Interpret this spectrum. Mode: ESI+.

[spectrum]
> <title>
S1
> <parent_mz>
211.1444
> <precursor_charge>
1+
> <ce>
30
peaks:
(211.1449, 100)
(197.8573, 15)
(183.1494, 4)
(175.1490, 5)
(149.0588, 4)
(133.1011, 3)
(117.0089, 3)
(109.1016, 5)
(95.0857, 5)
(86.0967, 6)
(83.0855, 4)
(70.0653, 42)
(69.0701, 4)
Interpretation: Small ions: 133.1011 C10H13+, 109.1016 C8H13+, 95.0857 C7H11+, 86.0967 C5H12N+, 83.0855 C6H11+, 70.0653 C4H8N+, 69.0701 C5H9+. Possible markers: 86.0967 (leucine or isoleucine immonium), 70.0653 (proline immonium). No formula scored well. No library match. Retention 1.4 min.

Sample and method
Source: Homo sapiens
MS platform: Thermo Q Exactive Plus Orbitrap
Study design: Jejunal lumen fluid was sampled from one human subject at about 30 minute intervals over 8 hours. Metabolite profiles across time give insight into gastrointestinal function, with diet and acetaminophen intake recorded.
Sample: material: jejunum lumen supernatant; time: time point 18; method: HILIC, positive mode; factor: Time point 18
Dataset: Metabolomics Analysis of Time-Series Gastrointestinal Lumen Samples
